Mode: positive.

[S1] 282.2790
strong (>30%): 57.071 [C4H9+] 69.070 [C5H9+] 81.070 [C6H9+] 83.086 [C6H11+] 89.060 95.085 [C7H11+] 97.101 [C7H13+] 231.899 247.243 [C18H31+] 282.279 [C18H36NO+ (precursor)]
Result: The ion is C18H36NO+. Likely class: Fatty Acyls. Confidence 1.00. RT = 7.8 min

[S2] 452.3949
strong (>30%): 89.060 133.086 239.149 [C10H23O6+]
medium (5-30%): 62.982 156.964 177.112 421.209
weak (<5%): 151.097 195.123
Result: Likely CCCCCCCCCCCCCCOCCOCCOCCOCCOCCO or a close isomer (C24H50O6, [M+NH4]+). Likely class: Organooxygen compounds. Confidence 0.73. RT = 7.8 min.
Ranked candidates for C24H50O6 [M+NH4]+: CCCCCCCCCCCCCCOCCOCCOCCOCCOCCO, p=0.73; not listed, p=0.27

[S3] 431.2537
strong (>30%): 431.254 [C20H41NaO6P+ (precursor)]
medium (5-30%): 113.000 134.982 [CH5NaO4P+] 169.026 191.008 [C4H9NaO5P+] 337.272 [C19H38NaO3+]
weak (<5%): 114.123 191.079 231.924
Result: Tentative composition C20H41NaO6P+. Confidence 0.54. RT = 7.8 min.
Ranked candidates for C20H41O6P [M+Na]+: CCCCCCCCCCCCCCCC1OCC(COP(=O)(O)OC)O1 (in silico), p=0.13; not listed, p=0.87

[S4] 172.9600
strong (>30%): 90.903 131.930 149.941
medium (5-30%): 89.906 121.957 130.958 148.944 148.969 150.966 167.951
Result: Likely inorganic or metal-containing ion. Confidence 0.80. RT = 7.8 min

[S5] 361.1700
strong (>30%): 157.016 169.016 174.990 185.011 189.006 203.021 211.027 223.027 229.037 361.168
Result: Likely nickel adduct ion: NiC17H35O2S+. Confidence 0.69. RT = 7.8 min

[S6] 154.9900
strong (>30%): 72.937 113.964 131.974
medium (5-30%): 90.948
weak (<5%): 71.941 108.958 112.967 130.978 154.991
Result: Likely inorganic or metal-containing ion. Confidence 0.80. RT = 7.9 min

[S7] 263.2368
strong (>30%): 67.055 [C5H7+] 81.070 [C6H9+] 95.086 [C7H11+] 109.101 [C8H13+] 121.101 [C9H13+] 133.102 [C10H13+] 245.226 [C18H29+] 263.237 [C18H31O+ (precursor)]
medium (5-30%): 93.070 [C7H9+] 107.085 [C8H11+]
Result: The ion is C18H31O+. Likely class: Fatty Acyls. Confidence 1.00. RT = 7.9 min

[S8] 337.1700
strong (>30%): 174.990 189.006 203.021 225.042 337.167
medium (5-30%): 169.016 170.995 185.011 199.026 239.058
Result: Likely nickel adduct ion: NiC15H35O2S+. Confidence 0.66. RT = 7.9 min

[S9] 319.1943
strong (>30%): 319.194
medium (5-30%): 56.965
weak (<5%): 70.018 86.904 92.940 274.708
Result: Likely calcium adduct ion: CaC18H31O2+. This scan alone may not settle the call. Confidence 0.74. RT = 7.9 min

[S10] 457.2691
strong (>30%): 457.270 [C22H43NaO6P+ (precursor)]
medium (5-30%): 134.982 [CH5NaO4P+] 191.008 [C4H9NaO5P+]
weak (<5%): 85.028 [C4H5O2+] 136.180 138.154 288.160
Result: Tentative composition C22H43NaO6P+. Confidence 0.52. RT = 7.9 min

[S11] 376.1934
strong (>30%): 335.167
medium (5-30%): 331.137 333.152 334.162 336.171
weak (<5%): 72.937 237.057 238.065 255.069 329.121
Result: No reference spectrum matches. Ranked ion formulas (unconfirmed): C21H30NO3S+ (54% of fragment height). RT = 7.9 min

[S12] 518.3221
strong (>30%): 104.107 [C5H14NO+] 459.250 [C21H41NaO7P+]
medium (5-30%): 54.933 86.097 [C5H12N+] 146.981 [C2H5NaO4P+] 218.969 255.820 348.410
Result: Likely the lipid LPC 16:0 (C24H50NO7P, [M+Na]+). Confidence 0.71. RT = 7.9 min

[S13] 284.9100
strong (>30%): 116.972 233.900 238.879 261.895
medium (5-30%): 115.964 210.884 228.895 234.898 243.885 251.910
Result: Likely inorganic or metal-containing ion. Confidence 0.80. RT = 8.0 min

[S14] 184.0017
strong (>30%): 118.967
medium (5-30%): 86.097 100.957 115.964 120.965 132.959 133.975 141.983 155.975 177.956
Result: Likely inorganic or metal-containing ion. Confidence 0.80. RT = 8.0 min

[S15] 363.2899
strong (>30%): 123.081 [C8H11O+] 179.143 [C12H19O+] 363.289 [C23H39O3+ (precursor)]
medium (5-30%): 59.072 79.054 [C6H7+] 85.045 93.070 [C7H9+] 95.086 [C7H11+] 250.873
Result: Tentative composition C23H39O3+. This scan alone may not settle the call. Confidence 0.74. RT = 8.0 min

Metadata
Organism: Mus musculus
Instrument: Q Exactive
Preparation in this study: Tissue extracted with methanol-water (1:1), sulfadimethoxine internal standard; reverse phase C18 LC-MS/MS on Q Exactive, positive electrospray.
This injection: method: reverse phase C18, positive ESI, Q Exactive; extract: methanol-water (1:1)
Study: ABX 3D Mouse Plates 1-16
Keywords: 3DMouse
